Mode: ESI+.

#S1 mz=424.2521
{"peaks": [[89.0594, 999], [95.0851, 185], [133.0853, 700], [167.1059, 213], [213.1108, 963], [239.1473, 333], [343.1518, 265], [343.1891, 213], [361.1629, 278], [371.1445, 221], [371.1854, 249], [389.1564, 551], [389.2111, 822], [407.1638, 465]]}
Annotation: By mass alone: 133.0853 C6H13O3+, 95.0851 C7H11+, 89.0594 C4H9O2+. Formula: undetermined. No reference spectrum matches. Retention 6.5 min.

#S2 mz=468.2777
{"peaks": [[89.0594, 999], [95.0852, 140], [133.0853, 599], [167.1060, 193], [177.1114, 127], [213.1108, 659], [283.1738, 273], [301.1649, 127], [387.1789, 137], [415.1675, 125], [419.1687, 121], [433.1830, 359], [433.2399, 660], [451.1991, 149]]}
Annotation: By mass alone: 167.1060 C10H15O2+, 133.0853 C6H13O3+, 95.0852 C7H11+, 89.0594 C4H9O2+. Formula: undetermined. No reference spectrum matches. Retention 6.6 min.

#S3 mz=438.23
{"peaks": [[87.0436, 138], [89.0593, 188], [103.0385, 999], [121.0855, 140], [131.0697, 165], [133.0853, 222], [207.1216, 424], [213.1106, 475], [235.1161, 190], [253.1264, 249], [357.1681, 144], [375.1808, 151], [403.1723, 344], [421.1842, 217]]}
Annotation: By mass alone: 133.0853 C6H13O3+, 131.0697 C6H11O3+, 121.0855 C5H13O3+, 103.0385 C4H7O3+, 89.0593 C4H9O2+, 87.0436 C4H7O2+. Formula: undetermined. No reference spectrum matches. Retention 6.6 min.

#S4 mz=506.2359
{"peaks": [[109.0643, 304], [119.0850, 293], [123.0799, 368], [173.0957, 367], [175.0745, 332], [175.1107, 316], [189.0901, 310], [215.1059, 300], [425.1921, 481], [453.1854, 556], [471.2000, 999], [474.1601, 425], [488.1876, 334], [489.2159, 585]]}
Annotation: By mass alone: 123.0799 C8H11O+, 119.0850 C9H11+, 109.0643 C7H9O+. Formula: undetermined. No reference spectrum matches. Retention 6.6 min.

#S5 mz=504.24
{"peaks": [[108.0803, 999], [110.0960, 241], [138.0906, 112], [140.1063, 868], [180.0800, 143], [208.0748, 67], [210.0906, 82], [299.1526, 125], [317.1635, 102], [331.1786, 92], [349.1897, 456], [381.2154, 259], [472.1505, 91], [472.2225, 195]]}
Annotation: By mass alone: 140.1063 C8H14NO+, 138.0906 C8H12NO+, 110.0960 C7H12N+, 108.0803 C7H10N+. Formula: undetermined. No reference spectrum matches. Retention 6.6 min.

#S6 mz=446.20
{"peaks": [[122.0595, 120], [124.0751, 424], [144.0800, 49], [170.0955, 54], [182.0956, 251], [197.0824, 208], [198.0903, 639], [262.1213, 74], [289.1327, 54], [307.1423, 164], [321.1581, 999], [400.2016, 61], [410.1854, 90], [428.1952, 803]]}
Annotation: By mass alone: 170.0955 C12H12N+, 124.0751 C7H10NO+, 122.0595 C7H8NO+. Formula: undetermined. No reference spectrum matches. Retention 6.6 min.

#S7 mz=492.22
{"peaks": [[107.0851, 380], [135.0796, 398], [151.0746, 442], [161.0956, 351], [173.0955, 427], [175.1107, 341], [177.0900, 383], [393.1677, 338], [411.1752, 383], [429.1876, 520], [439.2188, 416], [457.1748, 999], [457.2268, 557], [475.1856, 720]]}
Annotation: By mass alone: 135.0796 C9H11O+, 107.0851 C8H11+. Formula: undetermined. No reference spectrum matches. Retention 6.7 min.

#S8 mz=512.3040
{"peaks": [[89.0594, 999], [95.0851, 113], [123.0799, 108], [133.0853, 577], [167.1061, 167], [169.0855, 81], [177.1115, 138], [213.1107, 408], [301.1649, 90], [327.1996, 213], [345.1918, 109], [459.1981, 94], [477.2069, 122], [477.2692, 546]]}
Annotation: By mass alone: 169.0855 C9H13O3+, 167.1061 C10H15O2+, 133.0853 C6H13O3+, 123.0799 C8H11O+, 95.0851 C7H11+, 89.0594 C4H9O2+. Formula: undetermined. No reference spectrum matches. Retention 6.7 min.

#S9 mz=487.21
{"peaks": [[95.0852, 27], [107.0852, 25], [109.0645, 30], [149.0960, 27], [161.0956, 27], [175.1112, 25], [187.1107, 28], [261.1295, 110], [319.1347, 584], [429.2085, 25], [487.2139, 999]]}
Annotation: By mass alone: 109.0645 C7H9O+. Formula: undetermined. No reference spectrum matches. Retention 6.7 min.

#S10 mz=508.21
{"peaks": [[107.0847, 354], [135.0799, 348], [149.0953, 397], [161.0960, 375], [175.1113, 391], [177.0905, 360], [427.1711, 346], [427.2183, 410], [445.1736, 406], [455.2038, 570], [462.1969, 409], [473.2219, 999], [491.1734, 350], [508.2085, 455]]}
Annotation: By mass alone: 149.0953 C10H13O+, 135.0799 C9H11O+, 107.0847 C8H11+. Formula: undetermined. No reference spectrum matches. Retention 7.0 min.

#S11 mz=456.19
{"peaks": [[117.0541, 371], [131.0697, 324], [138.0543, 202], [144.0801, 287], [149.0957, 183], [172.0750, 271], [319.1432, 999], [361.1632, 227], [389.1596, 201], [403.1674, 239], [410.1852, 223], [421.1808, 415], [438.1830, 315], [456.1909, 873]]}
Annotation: By mass alone: 149.0957 C10H13O+, 144.0801 C10H10N+, 138.0543 C7H8NO2+, 131.0697 C6H11O3+, 117.0541 C5H9O3+. Formula: undetermined. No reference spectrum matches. Retention 7.0 min.

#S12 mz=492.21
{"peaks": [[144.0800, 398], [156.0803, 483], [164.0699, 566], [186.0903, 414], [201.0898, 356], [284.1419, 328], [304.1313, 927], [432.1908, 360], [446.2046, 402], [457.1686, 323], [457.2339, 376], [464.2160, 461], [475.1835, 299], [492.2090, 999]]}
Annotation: By mass alone: 156.0803 C11H10N+, 144.0800 C10H10N+. Formula: undetermined. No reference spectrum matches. Retention 7.0 min.

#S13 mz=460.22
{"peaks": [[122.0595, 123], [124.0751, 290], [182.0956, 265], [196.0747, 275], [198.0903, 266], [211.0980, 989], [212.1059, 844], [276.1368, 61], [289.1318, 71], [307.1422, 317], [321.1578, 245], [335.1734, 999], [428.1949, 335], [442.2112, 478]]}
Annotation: By mass alone: 124.0751 C7H10NO+, 122.0595 C7H8NO+. Formula: undetermined. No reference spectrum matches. Retention 7.0 min.

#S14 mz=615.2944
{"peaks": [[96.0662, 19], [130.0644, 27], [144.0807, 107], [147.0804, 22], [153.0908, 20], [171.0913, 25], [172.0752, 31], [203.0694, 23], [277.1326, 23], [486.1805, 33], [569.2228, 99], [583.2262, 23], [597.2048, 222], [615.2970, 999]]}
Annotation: By mass alone: 171.0913 C11H11N2+, 153.0908 C9H13O2+, 130.0644 C9H8N+. Formula: undetermined. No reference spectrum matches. Retention 7.1 min.

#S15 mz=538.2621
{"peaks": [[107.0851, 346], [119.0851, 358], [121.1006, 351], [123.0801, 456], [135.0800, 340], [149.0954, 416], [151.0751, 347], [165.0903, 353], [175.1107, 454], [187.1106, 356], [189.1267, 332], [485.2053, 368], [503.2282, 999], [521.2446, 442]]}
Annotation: By mass alone: 165.0903 C10H13O2+, 151.0751 C9H11O2+, 149.0954 C10H13O+, 135.0800 C9H11O+, 123.0801 C8H11O+, 121.1006 C9H13+, 119.0851 C9H11+, 107.0851 C8H11+. Formula: undetermined. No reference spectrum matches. Retention 7.2 min.

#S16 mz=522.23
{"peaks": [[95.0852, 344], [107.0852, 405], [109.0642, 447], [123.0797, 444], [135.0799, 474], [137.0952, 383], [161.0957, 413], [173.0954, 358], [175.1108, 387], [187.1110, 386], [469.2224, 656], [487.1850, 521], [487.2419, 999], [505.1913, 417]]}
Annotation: By mass alone: 137.0952 C9H13O+, 135.0799 C9H11O+, 123.0797 C8H11O+, 109.0642 C7H9O+, 107.0852 C8H11+, 95.0852 C7H11+. Formula: undetermined. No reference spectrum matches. Retention 7.2 min.

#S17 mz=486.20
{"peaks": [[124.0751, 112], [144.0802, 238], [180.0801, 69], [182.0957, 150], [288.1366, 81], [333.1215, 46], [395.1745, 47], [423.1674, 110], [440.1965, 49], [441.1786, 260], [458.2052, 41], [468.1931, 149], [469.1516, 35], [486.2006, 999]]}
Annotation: By mass alone: 144.0802 C10H10N+, 124.0751 C7H10NO+. Formula: undetermined. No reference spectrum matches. Retention 7.2 min.

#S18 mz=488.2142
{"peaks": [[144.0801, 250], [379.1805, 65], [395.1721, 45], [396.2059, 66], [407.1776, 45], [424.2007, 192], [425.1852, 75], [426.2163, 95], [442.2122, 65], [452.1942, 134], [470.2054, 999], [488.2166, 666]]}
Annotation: By mass alone: 144.0801 C10H10N+. Formula: undetermined. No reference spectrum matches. Retention 7.3 min.

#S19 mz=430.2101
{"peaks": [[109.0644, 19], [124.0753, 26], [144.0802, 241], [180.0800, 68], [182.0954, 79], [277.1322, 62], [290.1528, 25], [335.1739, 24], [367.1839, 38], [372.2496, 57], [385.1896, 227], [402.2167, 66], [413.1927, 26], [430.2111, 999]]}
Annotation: By mass alone: 144.0802 C10H10N+, 124.0753 C7H10NO+, 109.0644 C7H9O+. Formula: undetermined. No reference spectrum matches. Retention 7.3 min.

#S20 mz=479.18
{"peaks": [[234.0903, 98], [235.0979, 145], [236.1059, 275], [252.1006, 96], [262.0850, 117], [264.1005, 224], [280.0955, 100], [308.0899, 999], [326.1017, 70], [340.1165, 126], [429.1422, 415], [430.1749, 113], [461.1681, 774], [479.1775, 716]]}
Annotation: Formula: undetermined. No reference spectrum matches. Retention 7.3 min.

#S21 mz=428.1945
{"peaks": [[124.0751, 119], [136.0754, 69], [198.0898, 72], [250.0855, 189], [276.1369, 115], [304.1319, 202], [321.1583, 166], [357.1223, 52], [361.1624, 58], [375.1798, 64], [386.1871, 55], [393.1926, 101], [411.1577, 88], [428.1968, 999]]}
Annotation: By mass alone: 136.0754 C8H10NO+, 124.0751 C7H10NO+. Formula: undetermined. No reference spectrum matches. Retention 7.3 min.

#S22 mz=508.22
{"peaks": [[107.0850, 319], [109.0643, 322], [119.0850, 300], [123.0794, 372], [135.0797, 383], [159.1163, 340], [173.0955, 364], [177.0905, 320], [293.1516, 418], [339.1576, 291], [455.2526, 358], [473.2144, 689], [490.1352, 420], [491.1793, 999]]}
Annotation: By mass alone: 159.1163 C12H15+, 135.0797 C9H11O+, 119.0850 C9H11+, 109.0643 C7H9O+, 107.0850 C8H11+. Formula: undetermined. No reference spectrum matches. Retention 7.5 min.

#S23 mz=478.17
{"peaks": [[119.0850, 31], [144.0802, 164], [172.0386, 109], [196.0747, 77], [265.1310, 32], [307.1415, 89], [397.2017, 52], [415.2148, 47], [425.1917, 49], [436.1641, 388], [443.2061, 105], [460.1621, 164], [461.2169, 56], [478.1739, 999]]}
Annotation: By mass alone: 144.0802 C10H10N+, 119.0850 C9H11+. Formula: undetermined. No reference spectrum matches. Retention 7.5 min.

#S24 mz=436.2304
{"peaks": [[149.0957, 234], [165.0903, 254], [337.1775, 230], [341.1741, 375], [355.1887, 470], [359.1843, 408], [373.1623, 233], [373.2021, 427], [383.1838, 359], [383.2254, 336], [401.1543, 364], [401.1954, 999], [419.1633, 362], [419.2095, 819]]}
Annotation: By mass alone: 165.0903 C10H13O2+, 149.0957 C10H13O+. Formula: undetermined. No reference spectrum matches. Retention 7.6 min.

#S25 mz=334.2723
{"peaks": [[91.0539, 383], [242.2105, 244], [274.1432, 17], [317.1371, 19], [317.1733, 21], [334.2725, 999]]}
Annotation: By mass alone: 91.0539 C7H7+. Formula: undetermined. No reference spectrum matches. Retention 7.6 min.

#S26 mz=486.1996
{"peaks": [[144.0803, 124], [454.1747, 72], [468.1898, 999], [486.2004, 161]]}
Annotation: By mass alone: 144.0803 C10H10N+. Formula: undetermined. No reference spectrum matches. Retention 7.7 min.

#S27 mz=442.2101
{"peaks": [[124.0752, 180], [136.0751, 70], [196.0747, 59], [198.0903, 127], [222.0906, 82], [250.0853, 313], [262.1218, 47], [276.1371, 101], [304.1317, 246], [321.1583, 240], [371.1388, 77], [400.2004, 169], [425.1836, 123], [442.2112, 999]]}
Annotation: By mass alone: 136.0751 C8H10NO+, 124.0752 C7H10NO+. Formula: undetermined. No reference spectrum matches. Retention 7.8 min.

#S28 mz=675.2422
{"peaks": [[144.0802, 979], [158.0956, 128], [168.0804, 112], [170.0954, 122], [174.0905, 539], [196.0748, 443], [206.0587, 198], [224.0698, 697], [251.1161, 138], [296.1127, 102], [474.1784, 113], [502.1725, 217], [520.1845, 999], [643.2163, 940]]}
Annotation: By mass alone: 170.0954 C12H12N+, 168.0804 C12H10N+, 158.0956 C11H12N+, 144.0802 C10H10N+. Formula: undetermined. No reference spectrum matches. Retention 7.8 min.

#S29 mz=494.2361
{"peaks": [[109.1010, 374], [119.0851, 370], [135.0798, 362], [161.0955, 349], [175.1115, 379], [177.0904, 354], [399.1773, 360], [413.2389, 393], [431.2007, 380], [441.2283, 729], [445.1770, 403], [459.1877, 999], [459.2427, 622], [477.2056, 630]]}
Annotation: By mass alone: 135.0798 C9H11O+, 119.0851 C9H11+, 109.1010 C8H13+. Formula: undetermined. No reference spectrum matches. Retention 7.8 min.

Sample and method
Source given for the study: environmental samples
Mass spectrometer: Q Exactive
Sample: extract: solid phase extraction (PPL), methanol; method: C18 reverse phase, positive mode, Q Exactive; material: soil dissolved organic matter; setting: Amazon rain-forest soil
Project: Soil DOM
Repository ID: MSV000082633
